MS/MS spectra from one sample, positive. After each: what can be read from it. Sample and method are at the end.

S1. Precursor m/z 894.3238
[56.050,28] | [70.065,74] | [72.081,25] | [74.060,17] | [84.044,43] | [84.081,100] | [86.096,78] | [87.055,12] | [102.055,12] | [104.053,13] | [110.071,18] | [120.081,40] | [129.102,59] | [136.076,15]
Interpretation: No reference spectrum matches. No confident formula. By mass alone: 110.071 C5H8N3+, 102.055 C4H8NO2+, 87.055 C3H7N2O+, 86.096 C5H12N+, 84.081 C5H10N+, 84.044 C4H6NO+, 74.060 C3H8NO+, 72.081 C4H10N+, 70.065 C4H8N+, 56.050 C3H6N+. It comes off at 313 s.

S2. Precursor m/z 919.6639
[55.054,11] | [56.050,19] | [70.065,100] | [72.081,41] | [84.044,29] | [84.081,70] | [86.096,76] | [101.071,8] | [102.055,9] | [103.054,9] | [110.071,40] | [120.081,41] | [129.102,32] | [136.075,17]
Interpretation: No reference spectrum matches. No confident formula. By mass alone: 110.071 C5H8N3+, 103.054 C8H7+, 102.055 C4H8NO2+, 101.071 C4H9N2O+, 86.096 C5H12N+, 84.081 C5H10N+, 84.044 C4H6NO+, 72.081 C4H10N+, 70.065 C4H8N+, 56.050 C3H6N+, 55.054 C4H7+. It comes off at 316 s.

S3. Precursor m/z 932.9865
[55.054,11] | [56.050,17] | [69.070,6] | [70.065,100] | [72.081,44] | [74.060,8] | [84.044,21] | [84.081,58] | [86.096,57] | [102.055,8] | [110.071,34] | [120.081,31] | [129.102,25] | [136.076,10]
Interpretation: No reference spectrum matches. No confident formula. By mass alone: 110.071 C5H8N3+, 102.055 C4H8NO2+, 86.096 C5H12N+, 84.081 C5H10N+, 84.044 C4H6NO+, 74.060 C3H8NO+, 72.081 C4H10N+, 70.065 C4H8N+, 69.070 C5H9+, 56.050 C3H6N+, 55.054 C4H7+. It comes off at 310 s.

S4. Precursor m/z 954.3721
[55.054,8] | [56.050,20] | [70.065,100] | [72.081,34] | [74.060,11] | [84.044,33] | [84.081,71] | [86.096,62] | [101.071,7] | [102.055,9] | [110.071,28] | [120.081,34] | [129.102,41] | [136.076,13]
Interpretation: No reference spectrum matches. No confident formula. By mass alone: 110.071 C5H8N3+, 102.055 C4H8NO2+, 101.071 C4H9N2O+, 86.096 C5H12N+, 84.081 C5H10N+, 84.044 C4H6NO+, 74.060 C3H8NO+, 72.081 C4H10N+, 70.065 C4H8N+, 56.050 C3H6N+, 55.054 C4H7+. It comes off at 310 s.

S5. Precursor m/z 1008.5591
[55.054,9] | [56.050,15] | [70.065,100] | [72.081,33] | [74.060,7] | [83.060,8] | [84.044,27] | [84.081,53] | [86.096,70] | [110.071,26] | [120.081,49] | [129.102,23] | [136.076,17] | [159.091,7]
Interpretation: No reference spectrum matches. No confident formula. By mass alone: 159.091 C10H11N2+, 110.071 C5H8N3+, 86.096 C5H12N+, 84.081 C5H10N+, 84.044 C4H6NO+, 83.060 C4H7N2+, 74.060 C3H8NO+, 72.081 C4H10N+, 70.065 C4H8N+, 56.050 C3H6N+, 55.054 C4H7+. It comes off at 313 s.

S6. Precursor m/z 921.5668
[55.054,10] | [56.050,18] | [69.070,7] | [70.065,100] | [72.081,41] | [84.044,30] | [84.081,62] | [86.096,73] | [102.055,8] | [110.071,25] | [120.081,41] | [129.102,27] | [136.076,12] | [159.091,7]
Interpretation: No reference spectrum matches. No confident formula. By mass alone: 159.091 C10H11N2+, 110.071 C5H8N3+, 102.055 C4H8NO2+, 86.096 C5H12N+, 84.081 C5H10N+, 84.044 C4H6NO+, 72.081 C4H10N+, 70.065 C4H8N+, 69.070 C5H9+, 56.050 C3H6N+, 55.054 C4H7+. It comes off at 316 s.

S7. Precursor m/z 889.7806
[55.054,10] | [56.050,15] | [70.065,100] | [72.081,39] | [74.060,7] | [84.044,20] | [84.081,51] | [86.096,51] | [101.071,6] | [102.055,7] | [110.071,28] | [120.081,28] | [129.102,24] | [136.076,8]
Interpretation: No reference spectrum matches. No confident formula. By mass alone: 110.071 C5H8N3+, 102.055 C4H8NO2+, 101.071 C4H9N2O+, 86.096 C5H12N+, 84.081 C5H10N+, 84.044 C4H6NO+, 74.060 C3H8NO+, 72.081 C4H10N+, 70.065 C4H8N+, 56.050 C3H6N+, 55.054 C4H7+. It comes off at 306 s.

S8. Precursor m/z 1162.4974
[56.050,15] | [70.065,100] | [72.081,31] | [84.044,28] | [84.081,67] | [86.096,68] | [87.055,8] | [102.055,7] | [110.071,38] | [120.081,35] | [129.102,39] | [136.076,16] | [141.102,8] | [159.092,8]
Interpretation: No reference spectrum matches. No confident formula. By mass alone: 159.092 C10H11N2+, 141.102 C7H13N2O+, 110.071 C5H8N3+, 102.055 C4H8NO2+, 87.055 C3H7N2O+, 86.096 C5H12N+, 84.081 C5H10N+, 84.044 C4H6NO+, 72.081 C4H10N+, 70.065 C4H8N+, 56.050 C3H6N+. It comes off at 319 s.

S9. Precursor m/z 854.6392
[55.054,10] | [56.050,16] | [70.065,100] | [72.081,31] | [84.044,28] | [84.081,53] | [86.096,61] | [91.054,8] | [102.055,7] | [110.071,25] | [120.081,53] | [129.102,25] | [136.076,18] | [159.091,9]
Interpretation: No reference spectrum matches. No confident formula. By mass alone: 159.091 C10H11N2+, 110.071 C5H8N3+, 102.055 C4H8NO2+, 91.054 C7H7+, 86.096 C5H12N+, 84.081 C5H10N+, 84.044 C4H6NO+, 72.081 C4H10N+, 70.065 C4H8N+, 56.050 C3H6N+, 55.054 C4H7+. It comes off at 317 s.

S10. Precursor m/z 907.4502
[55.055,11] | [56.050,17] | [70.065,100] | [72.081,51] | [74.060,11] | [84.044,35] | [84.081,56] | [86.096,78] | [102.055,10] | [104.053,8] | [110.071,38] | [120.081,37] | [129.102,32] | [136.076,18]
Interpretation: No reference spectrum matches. No confident formula. By mass alone: 110.071 C5H8N3+, 102.055 C4H8NO2+, 86.096 C5H12N+, 84.081 C5H10N+, 84.044 C4H6NO+, 74.060 C3H8NO+, 72.081 C4H10N+, 70.065 C4H8N+, 56.050 C3H6N+, 55.055 C4H7+. It comes off at 308 s.

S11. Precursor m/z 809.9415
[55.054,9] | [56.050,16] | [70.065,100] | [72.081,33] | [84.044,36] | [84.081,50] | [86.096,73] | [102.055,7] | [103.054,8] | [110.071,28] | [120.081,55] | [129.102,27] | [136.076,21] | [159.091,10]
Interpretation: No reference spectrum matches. No confident formula. By mass alone: 159.091 C10H11N2+, 110.071 C5H8N3+, 103.054 C8H7+, 102.055 C4H8NO2+, 86.096 C5H12N+, 84.081 C5H10N+, 84.044 C4H6NO+, 72.081 C4H10N+, 70.065 C4H8N+, 56.050 C3H6N+, 55.054 C4H7+. It comes off at 311 s.

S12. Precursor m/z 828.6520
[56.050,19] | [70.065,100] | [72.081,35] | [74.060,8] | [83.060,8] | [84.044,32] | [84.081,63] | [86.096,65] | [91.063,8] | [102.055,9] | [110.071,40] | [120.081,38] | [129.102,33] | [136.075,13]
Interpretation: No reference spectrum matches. No confident formula. By mass alone: 110.071 C5H8N3+, 102.055 C4H8NO2+, 86.096 C5H12N+, 84.081 C5H10N+, 84.044 C4H6NO+, 83.060 C4H7N2+, 74.060 C3H8NO+, 72.081 C4H10N+, 70.065 C4H8N+, 56.050 C3H6N+. It comes off at 310 s.

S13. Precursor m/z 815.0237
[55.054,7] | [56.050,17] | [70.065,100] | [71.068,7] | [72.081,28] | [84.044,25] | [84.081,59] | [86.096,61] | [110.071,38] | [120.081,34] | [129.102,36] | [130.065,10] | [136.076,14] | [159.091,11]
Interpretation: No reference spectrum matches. No confident formula. By mass alone: 159.091 C10H11N2+, 130.065 C9H8N+, 110.071 C5H8N3+, 86.096 C5H12N+, 84.081 C5H10N+, 84.044 C4H6NO+, 72.081 C4H10N+, 70.065 C4H8N+, 56.050 C3H6N+, 55.054 C4H7+. It comes off at 317 s.

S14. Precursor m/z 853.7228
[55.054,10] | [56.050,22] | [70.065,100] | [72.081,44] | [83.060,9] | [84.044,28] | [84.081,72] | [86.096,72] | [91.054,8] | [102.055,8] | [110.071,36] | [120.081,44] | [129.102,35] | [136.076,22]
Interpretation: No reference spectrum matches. No confident formula. By mass alone: 110.071 C5H8N3+, 102.055 C4H8NO2+, 91.054 C7H7+, 86.096 C5H12N+, 84.081 C5H10N+, 84.044 C4H6NO+, 83.060 C4H7N2+, 72.081 C4H10N+, 70.065 C4H8N+, 56.050 C3H6N+, 55.054 C4H7+. It comes off at 315 s.

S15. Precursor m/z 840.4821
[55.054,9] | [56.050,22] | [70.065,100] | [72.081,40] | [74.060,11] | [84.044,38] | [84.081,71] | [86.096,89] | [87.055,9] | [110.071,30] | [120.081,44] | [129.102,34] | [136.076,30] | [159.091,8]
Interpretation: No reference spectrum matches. No confident formula. By mass alone: 159.091 C10H11N2+, 110.071 C5H8N3+, 87.055 C3H7N2O+, 86.096 C5H12N+, 84.081 C5H10N+, 84.044 C4H6NO+, 74.060 C3H8NO+, 72.081 C4H10N+, 70.065 C4H8N+, 56.050 C3H6N+, 55.054 C4H7+. It comes off at 310 s.

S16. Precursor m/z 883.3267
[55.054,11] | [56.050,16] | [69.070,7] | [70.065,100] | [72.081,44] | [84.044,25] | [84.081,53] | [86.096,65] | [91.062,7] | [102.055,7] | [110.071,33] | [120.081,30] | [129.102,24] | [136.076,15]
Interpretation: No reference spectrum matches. No confident formula. By mass alone: 110.071 C5H8N3+, 102.055 C4H8NO2+, 86.096 C5H12N+, 84.081 C5H10N+, 84.044 C4H6NO+, 72.081 C4H10N+, 70.065 C4H8N+, 69.070 C5H9+, 56.050 C3H6N+, 55.054 C4H7+. It comes off at 307 s.

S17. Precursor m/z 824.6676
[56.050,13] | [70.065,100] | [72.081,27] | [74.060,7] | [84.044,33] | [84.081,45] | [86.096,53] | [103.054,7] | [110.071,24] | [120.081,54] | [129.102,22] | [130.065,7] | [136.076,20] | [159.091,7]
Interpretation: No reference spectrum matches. No confident formula. By mass alone: 159.091 C10H11N2+, 130.065 C9H8N+, 110.071 C5H8N3+, 103.054 C8H7+, 86.096 C5H12N+, 84.081 C5H10N+, 84.044 C4H6NO+, 74.060 C3H8NO+, 72.081 C4H10N+, 70.065 C4H8N+, 56.050 C3H6N+. It comes off at 313 s.

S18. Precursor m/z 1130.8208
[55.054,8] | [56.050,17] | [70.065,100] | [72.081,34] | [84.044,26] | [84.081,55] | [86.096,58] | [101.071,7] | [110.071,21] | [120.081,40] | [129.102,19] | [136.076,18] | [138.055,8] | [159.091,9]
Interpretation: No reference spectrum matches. No confident formula. By mass alone: 159.091 C10H11N2+, 138.055 C7H8NO2+, 110.071 C5H8N3+, 101.071 C4H9N2O+, 86.096 C5H12N+, 84.081 C5H10N+, 84.044 C4H6NO+, 72.081 C4H10N+, 70.065 C4H8N+, 56.050 C3H6N+, 55.054 C4H7+. It comes off at 315 s.

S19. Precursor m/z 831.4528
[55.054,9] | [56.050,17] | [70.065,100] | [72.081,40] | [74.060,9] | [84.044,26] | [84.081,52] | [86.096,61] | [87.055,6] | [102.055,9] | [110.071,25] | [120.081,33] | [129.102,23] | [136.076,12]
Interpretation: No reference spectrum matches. No confident formula. By mass alone: 110.071 C5H8N3+, 102.055 C4H8NO2+, 87.055 C3H7N2O+, 86.096 C5H12N+, 84.081 C5H10N+, 84.044 C4H6NO+, 74.060 C3H8NO+, 72.081 C4H10N+, 70.065 C4H8N+, 56.050 C3H6N+, 55.054 C4H7+. It comes off at 314 s.

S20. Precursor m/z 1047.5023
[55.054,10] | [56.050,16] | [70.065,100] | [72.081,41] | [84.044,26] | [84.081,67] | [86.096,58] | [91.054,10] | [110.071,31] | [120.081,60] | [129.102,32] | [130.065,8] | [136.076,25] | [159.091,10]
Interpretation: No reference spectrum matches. No confident formula. By mass alone: 159.091 C10H11N2+, 130.065 C9H8N+, 110.071 C5H8N3+, 91.054 C7H7+, 86.096 C5H12N+, 84.081 C5H10N+, 84.044 C4H6NO+, 72.081 C4H10N+, 70.065 C4H8N+, 56.050 C3H6N+, 55.054 C4H7+. It comes off at 314 s.

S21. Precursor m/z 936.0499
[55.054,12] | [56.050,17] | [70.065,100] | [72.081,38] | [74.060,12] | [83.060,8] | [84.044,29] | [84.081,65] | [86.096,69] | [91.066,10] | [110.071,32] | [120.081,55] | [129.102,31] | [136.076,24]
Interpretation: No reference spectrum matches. No confident formula. By mass alone: 110.071 C5H8N3+, 86.096 C5H12N+, 84.081 C5H10N+, 84.044 C4H6NO+, 83.060 C4H7N2+, 74.060 C3H8NO+, 72.081 C4H10N+, 70.065 C4H8N+, 56.050 C3H6N+, 55.054 C4H7+. It comes off at 315 s.

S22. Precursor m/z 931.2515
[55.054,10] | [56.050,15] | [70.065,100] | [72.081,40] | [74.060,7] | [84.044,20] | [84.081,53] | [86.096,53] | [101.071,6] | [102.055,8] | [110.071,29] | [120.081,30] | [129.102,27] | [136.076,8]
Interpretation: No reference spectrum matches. No confident formula. By mass alone: 110.071 C5H8N3+, 102.055 C4H8NO2+, 101.071 C4H9N2O+, 86.096 C5H12N+, 84.081 C5H10N+, 84.044 C4H6NO+, 74.060 C3H8NO+, 72.081 C4H10N+, 70.065 C4H8N+, 56.050 C3H6N+, 55.054 C4H7+. It comes off at 309 s.

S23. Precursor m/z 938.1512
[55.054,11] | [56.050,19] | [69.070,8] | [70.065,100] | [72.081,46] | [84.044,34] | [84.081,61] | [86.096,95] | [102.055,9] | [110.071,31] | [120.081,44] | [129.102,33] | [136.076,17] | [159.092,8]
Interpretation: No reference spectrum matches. No confident formula. By mass alone: 159.092 C10H11N2+, 110.071 C5H8N3+, 102.055 C4H8NO2+, 86.096 C5H12N+, 84.081 C5H10N+, 84.044 C4H6NO+, 72.081 C4H10N+, 70.065 C4H8N+, 69.070 C5H9+, 56.050 C3H6N+, 55.054 C4H7+. It comes off at 317 s.

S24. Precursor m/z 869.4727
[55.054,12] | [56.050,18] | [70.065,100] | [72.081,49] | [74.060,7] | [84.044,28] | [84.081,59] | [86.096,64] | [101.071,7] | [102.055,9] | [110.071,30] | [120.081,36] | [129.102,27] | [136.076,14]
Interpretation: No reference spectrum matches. No confident formula. By mass alone: 110.071 C5H8N3+, 102.055 C4H8NO2+, 101.071 C4H9N2O+, 86.096 C5H12N+, 84.081 C5H10N+, 84.044 C4H6NO+, 74.060 C3H8NO+, 72.081 C4H10N+, 70.065 C4H8N+, 56.050 C3H6N+, 55.054 C4H7+. It comes off at 318 s.

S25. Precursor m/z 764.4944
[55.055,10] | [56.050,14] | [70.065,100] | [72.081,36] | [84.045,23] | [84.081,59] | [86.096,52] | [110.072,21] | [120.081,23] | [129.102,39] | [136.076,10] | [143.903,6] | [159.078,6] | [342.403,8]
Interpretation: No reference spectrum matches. No confident formula. By mass alone: 86.096 C5H12N+, 84.081 C5H10N+, 84.045 C4H6NO+, 72.081 C4H10N+, 70.065 C4H8N+, 56.050 C3H6N+, 55.055 C4H7+. It comes off at 319 s.

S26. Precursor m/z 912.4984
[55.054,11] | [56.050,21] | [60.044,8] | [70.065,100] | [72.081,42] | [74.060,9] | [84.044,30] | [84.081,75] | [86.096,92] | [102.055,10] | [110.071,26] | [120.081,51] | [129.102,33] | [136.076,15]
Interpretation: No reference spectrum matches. No confident formula. By mass alone: 110.071 C5H8N3+, 102.055 C4H8NO2+, 86.096 C5H12N+, 84.081 C5H10N+, 84.044 C4H6NO+, 74.060 C3H8NO+, 72.081 C4H10N+, 70.065 C4H8N+, 60.044 C2H6NO+, 56.050 C3H6N+, 55.054 C4H7+. It comes off at 319 s.

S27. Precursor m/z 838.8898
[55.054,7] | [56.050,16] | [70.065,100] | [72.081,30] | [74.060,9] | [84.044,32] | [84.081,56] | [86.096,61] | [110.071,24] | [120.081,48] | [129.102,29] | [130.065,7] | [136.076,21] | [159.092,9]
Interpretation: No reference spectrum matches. No confident formula. By mass alone: 159.092 C10H11N2+, 130.065 C9H8N+, 110.071 C5H8N3+, 86.096 C5H12N+, 84.081 C5H10N+, 84.044 C4H6NO+, 74.060 C3H8NO+, 72.081 C4H10N+, 70.065 C4H8N+, 56.050 C3H6N+, 55.054 C4H7+. It comes off at 315 s.

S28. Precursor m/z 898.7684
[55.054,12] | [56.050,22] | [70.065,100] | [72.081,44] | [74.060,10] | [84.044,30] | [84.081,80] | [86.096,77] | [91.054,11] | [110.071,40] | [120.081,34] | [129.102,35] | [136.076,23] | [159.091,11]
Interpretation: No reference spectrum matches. No confident formula. By mass alone: 159.091 C10H11N2+, 110.071 C5H8N3+, 91.054 C7H7+, 86.096 C5H12N+, 84.081 C5H10N+, 84.044 C4H6NO+, 74.060 C3H8NO+, 72.081 C4H10N+, 70.065 C4H8N+, 56.050 C3H6N+, 55.054 C4H7+. It comes off at 319 s.

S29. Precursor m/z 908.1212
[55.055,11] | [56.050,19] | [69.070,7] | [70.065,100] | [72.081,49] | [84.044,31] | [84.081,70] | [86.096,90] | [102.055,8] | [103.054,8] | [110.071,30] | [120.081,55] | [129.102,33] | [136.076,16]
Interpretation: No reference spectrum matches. No confident formula. By mass alone: 110.071 C5H8N3+, 103.054 C8H7+, 102.055 C4H8NO2+, 86.096 C5H12N+, 84.081 C5H10N+, 84.044 C4H6NO+, 72.081 C4H10N+, 70.065 C4H8N+, 69.070 C5H9+, 56.050 C3H6N+, 55.055 C4H7+. It comes off at 317 s.

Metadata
Sample origin: Mus musculus
Acquired on: Q Exactive
Preparation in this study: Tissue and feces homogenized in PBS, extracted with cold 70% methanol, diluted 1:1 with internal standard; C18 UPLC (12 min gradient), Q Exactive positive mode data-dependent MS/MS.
Sample metadata: material: liver; extract: 70% methanol
Study: BAAT knockout mouse metabolome
